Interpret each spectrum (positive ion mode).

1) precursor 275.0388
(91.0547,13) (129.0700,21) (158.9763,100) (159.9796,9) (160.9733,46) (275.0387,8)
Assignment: Ion formula probably C16H13Cl2+. RT = 232 s.
Fragment ions: m/z 275.0387 precursor; m/z 158.9763 C7H5Cl2+; m/z 129.0700 C10H9+; m/z 91.0547 C7H7+

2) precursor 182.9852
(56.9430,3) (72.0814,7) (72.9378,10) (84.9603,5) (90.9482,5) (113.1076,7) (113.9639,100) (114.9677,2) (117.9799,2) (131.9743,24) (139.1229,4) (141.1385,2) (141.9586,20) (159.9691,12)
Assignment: Reads as inorganic or metal-containing ion. RT = 237 s

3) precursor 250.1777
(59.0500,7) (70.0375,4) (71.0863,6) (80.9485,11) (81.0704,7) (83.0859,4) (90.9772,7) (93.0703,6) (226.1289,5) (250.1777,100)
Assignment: Ion formula C13H25NNaO2+; adduct and structure open. This ion alone may not settle the call. RT = 242 s.
Fragment ions: m/z 250.1777 precursor; m/z 93.0703 C7H9+; m/z 83.0859 C6H11+; m/z 81.0704 C6H9+; m/z 71.0863 C5H11+; m/z 59.0500 C3H7O+

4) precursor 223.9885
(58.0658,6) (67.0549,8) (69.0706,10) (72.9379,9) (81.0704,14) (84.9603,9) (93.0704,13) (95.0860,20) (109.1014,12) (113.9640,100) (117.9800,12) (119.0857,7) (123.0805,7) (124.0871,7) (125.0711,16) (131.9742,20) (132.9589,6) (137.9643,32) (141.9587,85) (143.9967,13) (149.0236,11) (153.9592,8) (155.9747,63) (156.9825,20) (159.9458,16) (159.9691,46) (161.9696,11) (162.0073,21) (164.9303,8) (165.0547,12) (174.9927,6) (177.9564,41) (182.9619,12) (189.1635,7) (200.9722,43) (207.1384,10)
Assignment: Reads as inorganic or metal-containing ion. RT = 238 s

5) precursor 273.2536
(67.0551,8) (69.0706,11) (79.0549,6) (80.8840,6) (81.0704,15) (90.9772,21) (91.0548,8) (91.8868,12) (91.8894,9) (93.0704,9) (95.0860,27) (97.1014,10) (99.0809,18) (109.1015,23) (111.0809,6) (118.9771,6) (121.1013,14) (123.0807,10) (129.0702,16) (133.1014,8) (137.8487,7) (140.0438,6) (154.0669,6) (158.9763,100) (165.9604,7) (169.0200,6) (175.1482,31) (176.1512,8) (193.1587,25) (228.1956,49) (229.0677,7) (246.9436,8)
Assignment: Ion formula probably C15H33N2O2+. This spectrum alone may not be enough to confirm it. RT = 243 s

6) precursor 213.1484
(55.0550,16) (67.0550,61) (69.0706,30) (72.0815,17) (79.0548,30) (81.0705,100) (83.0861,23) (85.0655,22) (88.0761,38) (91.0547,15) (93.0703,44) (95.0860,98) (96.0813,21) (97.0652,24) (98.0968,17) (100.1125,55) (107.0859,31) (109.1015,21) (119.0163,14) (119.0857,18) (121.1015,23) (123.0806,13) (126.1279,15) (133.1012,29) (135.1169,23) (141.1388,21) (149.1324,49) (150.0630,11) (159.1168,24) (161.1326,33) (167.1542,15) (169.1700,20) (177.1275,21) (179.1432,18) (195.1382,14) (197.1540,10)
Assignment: Ion C12H21O3+, likely [M+H]+ of C12H20O3; structure open. RT = 233 s.
Fragment ions: m/z 195.1382 C12H19O2+ loss of H2O; m/z 177.1275 C12H17O+ loss of 2 H2O; m/z 159.1168 C12H15+ loss of 3 H2O; m/z 149.1324 C11H17+ loss of CH2O2 + H2O; m/z 135.1169 C10H15+ loss of C2H6O3; m/z 133.1012 C10H13+ loss of C2H8O3; m/z 123.0806 C8H11O+ loss of C4H10O2; m/z 121.1015 C9H13+ loss of C3H8O3; m/z 119.0857 C9H11+ loss of C3H10O3; m/z 109.1015 C8H13+; m/z 107.0859 C8H11+; m/z 97.0652 C6H9O+; m/z 95.0860 C7H11+; m/z 93.0703 C7H9+; m/z 91.0547 C7H7+; m/z 85.0655 C5H9O+; m/z 83.0861 C6H11+; m/z 81.0705 C6H9+; m/z 79.0548 C6H7+; m/z 69.0706 C5H9+; m/z 67.0550 C5H7+; m/z 55.0550 C4H7+

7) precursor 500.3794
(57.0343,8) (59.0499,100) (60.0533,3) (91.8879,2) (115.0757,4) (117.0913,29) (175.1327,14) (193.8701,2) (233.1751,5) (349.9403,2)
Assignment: [M+NH4]+ of C24H50O9, probably PPG (8), CC(O)COC(C)COC(C)COC(C)COC(C)COC(C)COC(C)COC(C)CO. Likely class: Organooxygen compounds. RT = 238 s.
Fragment ions: m/z 233.1751 C12H25O4+; m/z 175.1327 C9H19O3+; m/z 117.0913 C6H13O2+; m/z 59.0499 C3H7O+; m/z 57.0343 C3H5O+
Ranked candidates for C24H50O9 [M+NH4]+: PPG (8), CC(O)COC(C)COC(C)COC(C)COC(C)COC(C)COC(C)COC(C)CO: 72%; CC(O)COC(C)COC(C)COC(C)COCC(C)OCC(C)OCC(C)OCC(C)O: 6%; not listed: 22%

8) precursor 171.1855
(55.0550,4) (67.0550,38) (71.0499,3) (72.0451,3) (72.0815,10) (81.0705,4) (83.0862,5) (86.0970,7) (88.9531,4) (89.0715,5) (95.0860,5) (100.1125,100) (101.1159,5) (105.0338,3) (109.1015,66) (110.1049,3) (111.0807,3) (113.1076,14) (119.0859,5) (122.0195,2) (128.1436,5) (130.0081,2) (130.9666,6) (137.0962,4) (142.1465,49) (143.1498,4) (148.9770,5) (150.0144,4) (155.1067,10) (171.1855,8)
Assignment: Ion C10H23N2+, likely [M+H]+ of C10H22N2; structure open. RT = 233 s.
Fragment ions: m/z 171.1855 precursor; m/z 128.1436 C8H18N+ loss of C2H5N; m/z 113.1076 C6H13N2+ loss of C4H10; m/z 100.1125 C6H14N+ loss of C4H9N; m/z 86.0970 C5H12N+ loss of C5H11N; m/z 83.0862 C6H11+ loss of C4H12N2; m/z 81.0705 C6H9+ loss of C4H14N2; m/z 72.0815 C4H10N+ loss of C6H13N; m/z 67.0550 C5H7+

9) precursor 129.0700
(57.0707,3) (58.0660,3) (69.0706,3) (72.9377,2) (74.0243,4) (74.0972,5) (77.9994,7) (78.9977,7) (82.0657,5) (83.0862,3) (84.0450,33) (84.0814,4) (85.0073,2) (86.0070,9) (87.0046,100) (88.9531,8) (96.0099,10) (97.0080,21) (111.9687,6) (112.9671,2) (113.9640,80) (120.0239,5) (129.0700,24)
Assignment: Ion formula probably C10H9+. This spectrum alone may not be enough to confirm it. Some main peaks are unassigned, so the spectrum may be mixed. RT = 232 s

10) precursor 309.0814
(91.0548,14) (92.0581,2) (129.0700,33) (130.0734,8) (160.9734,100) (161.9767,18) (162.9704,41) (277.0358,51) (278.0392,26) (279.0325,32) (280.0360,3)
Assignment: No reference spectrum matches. Formula: undetermined. Mass differences fit CH5N to 278.0392. By mass alone: 91.0548 C7H7+. RT = 235 s

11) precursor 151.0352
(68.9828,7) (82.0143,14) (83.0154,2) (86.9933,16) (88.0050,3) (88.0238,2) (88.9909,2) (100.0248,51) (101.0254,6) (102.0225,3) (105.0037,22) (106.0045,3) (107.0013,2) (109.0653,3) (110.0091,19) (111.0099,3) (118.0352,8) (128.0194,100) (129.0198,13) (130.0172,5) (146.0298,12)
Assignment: Reads as magnesium adduct ion (MgC5H7N2O2+). RT = 235 s

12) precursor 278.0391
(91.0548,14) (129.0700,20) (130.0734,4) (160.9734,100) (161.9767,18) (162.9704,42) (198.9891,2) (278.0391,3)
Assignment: Reads as inorganic or metal-containing ion. RT = 232 s

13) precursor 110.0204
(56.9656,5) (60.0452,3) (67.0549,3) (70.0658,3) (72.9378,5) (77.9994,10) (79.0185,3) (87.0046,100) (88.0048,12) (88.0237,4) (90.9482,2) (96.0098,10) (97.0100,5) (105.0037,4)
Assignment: Reads as magnesium adduct ion (MgC2H4N3O+). A better scan would help confirm this. RT = 247 s

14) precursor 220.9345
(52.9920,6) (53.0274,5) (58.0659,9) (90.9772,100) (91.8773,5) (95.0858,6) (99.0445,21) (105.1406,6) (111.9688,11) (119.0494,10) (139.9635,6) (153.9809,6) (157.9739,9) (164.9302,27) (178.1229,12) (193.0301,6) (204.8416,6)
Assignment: Reads as inorganic or metal-containing ion. RT = 244 s

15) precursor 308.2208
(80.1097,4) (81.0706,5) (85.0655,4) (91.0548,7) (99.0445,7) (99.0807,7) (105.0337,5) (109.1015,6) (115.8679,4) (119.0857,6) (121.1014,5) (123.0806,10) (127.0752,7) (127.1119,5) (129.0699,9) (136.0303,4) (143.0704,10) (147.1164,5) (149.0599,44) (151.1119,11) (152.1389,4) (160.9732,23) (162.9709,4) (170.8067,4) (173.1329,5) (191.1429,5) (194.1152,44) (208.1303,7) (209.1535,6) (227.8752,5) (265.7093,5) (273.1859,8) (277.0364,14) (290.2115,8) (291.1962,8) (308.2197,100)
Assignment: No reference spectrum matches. Formula: undetermined. Mass differences fit H2O to 290.2115. By mass alone: 173.1329 C13H17+, 151.1119 C10H15O+, 143.0704 C7H11O3+, 127.1119 C8H15O+, 127.0752 C7H11O2+, 123.0806 C8H11O+, 121.1014 C9H13+, 119.0857 C9H11+, 109.1015 C8H13+, 99.0807 C6H11O+, 99.0445 C5H7O2+, 91.0548 C7H7+. Often a marker: 91.0548 (benzyl or tropylium); isomers are possible. RT = 242 s

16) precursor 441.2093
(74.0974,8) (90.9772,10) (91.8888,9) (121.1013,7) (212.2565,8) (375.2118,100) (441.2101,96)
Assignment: Ion formula C20H34NaO9+; adduct and structure open. This ion alone may not settle the call. RT = 231 s

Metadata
Source: Homo sapiens
Instrument: Q Exactive
Study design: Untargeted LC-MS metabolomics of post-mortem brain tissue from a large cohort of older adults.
Material: brain tissue
Data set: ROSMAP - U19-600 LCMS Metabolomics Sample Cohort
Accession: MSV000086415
